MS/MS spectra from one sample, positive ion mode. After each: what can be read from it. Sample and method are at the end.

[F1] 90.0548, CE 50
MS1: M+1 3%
44.0494,1.000 = C2H6N+
72.0808,0.019
90.0549,0.051 = precursor
Annotation?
[M+H]+ of C3H7NO2; best candidate, uncertain: Alanine, CC(N)C(=O)O. Class: Carboxylic acids and derivatives. Retention 14.9 min.
Structure candidates for C3H7NO2 [M+H]+, most likely first: 0.51 Alanine, CC(N)C(=O)O | 0.13 Sarcosine, CNCC(=O)O | 0.36 not listed

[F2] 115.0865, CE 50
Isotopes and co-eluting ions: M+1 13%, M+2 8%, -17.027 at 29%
70.0651,1.000 = C4H8N+
83.8921,0.021
97.0762,0.045 = C5H9N2+
115.0864,0.122 = precursor
What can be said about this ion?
The ion is C5H11N2O+. Class: Carboxylic acids and derivatives. Retention 14.9 min.
Structure candidates, most likely first: 0.30 Ornithine, NCCCC(N)C(=O)O as [M+H-H2O]+ | 0.05 prolinamide, NC(=O)C1CCCN1 as [M+H]+ | 0.65 not listed

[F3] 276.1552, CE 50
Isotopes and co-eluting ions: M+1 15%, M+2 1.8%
56.0493,0.035
67.0541,0.014
70.0650,0.035
84.0444,0.028
84.0807,1.000 = C5H10N+
85.0841,0.010
101.1072,0.021
129.1022,0.060 = C6H13N2O+
130.0859,0.026
147.1129,0.020
259.1292,0.020
Best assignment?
[M+H]+ of C11H21N3O5; a weak lead is lysylglutamic acid, NCCCCC(N)C(=O)NC(CCC(=O)O)C(=O)O or something close to it. Class: Carboxylic acids and derivatives. Retention 14.9 min.
Structure candidates for C11H21N3O5 [M+H]+, most likely first: 0.54 lysylglutamic acid, NCCCCC(N)C(=O)NC(CCC(=O)O)C(=O)O | 0.03 gamma-Glutamyllysine, NCCCCC(NC(=O)CCC(N)C(=O)O)C(=O)O | 0.43 not listed

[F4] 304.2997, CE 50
58.0651,0.329 = C3H8N+
60.0554,0.119
70.0650,1.000 = C4H8N+
84.0445,0.062
84.0806,0.057 = C5H10N+
91.0542,0.786 = C7H7+
112.0872,0.091
115.0867,0.027
116.0709,0.046
145.1101,0.027
175.1191,0.151
182.0816,0.027
212.2367,0.162 = C14H30N+
245.1118,0.029
287.1358,0.078
304.3000,0.289 = precursor
What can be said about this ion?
[M]+ of C21H38N; a weak lead is Benzododecinium, CCCCCCCCCCCC[N+](C)(C)Cc1ccccc1 or something close to it. The call may need more than this one scan. The spectrum may be mixed. Retention 14.9 min.
Structure candidates for C21H38N [M]+, most likely first: 0.50 Benzododecinium, CCCCCCCCCCCC[N+](C)(C)Cc1ccccc1 | 0.50 not listed

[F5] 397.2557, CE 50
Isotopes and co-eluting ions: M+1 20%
56.0495,0.015
83.0604,0.053 = C4H7N2+
84.0807,0.547 = C5H10N+
86.0964,0.052 = C5H12N+
93.0448,0.034
95.0604,0.034
101.1071,0.014
110.0713,1.000 = C5H8N3+
129.1022,0.135 = C6H13N2O+
138.0662,0.016
156.0767,0.410 = C6H10N3O2+
176.1189,0.023
178.1337,0.023
197.1648,0.013
223.1552,0.036
231.1243,0.159 = C14H17NO2+•
249.1356,0.013
251.1495,0.024
266.1610,0.019
269.1610,0.120 = C12H21N4O3+
279.1450,0.013
284.1716,0.013
Best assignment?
[M+H]+ of C18H32N6O4; a weak lead is CC(C)CC(NC(=O)C(Cc1cnc[nH]1)NC(=O)C(N)CCCCN)C(=O)O or something close to it. Class: Polypeptides. Retention 14.9 min.

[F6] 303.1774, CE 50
68.0701,0.156
70.0650,1.000 = C4H8N+
84.0809,0.240 = C5H10N+
112.0869,0.206 = C5H10N3+
155.0513,0.142
175.1196,0.248 = C6H15N4O2+
What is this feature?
The ion is C11H23N6O4+. Class: Polypeptides. A better scan would help confirm this. Retention 14.8 min.

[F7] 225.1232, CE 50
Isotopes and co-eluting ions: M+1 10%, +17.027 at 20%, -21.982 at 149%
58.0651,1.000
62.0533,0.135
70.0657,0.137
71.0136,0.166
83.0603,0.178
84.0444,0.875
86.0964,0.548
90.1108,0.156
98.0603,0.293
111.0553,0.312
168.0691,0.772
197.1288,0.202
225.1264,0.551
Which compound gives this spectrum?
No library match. Formula: undetermined. Precursor loses CO to 197.1288. Small ions: 111.0553 C5H7N2O+, 98.0603 C5H8NO+, 86.0964 C5H12N+, 84.0444 C4H6NO+, 83.0603 C4H7N2+, 58.0651 C3H8N+. Often a marker: 86.0964 (leucine or isoleucine immonium), 84.0444 (glutamate or glutamine fragment); isomers are possible. Retention 14.9 min.

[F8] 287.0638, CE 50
56.0497,0.286 = C3H6N+
70.0289,0.284 = C3H4NO+
70.0651,1.000 = C4H8N+
74.0599,0.890 = C3H8NO+
84.0809,0.317 = C5H10N+
95.0610,0.131
110.0713,0.920
116.0345,0.376 = C4H6NO3+
120.0808,0.447
122.0715,0.154
129.1029,0.121 = C6H13N2O+
145.0607,0.301 = C5H9N2O3+
185.1040,0.350
238.1289,0.128
257.3198,0.133
Annotation?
Likely formula C7H15N2O8P ([M+H]+, ion C7H16N2O8P+). Class: Carboxylic acids and derivatives. A better scan would help confirm this. The spectrum may be mixed. Retention 14.8 min.
Structure candidates for C7H15N2O8P [M+H]+, most likely first: 0.12 CC(O)C(N)C(=O)NC(COP(=O)(O)O)C(=O)O (in silico) | 0.88 not listed

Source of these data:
Organism: Escherichia coli
MS platform: Thermo Orbitrap Exploris 240
Dose: 4x MIC
Time: 0 h
Strain: clinical isolate
Material: culture supernatant
Study: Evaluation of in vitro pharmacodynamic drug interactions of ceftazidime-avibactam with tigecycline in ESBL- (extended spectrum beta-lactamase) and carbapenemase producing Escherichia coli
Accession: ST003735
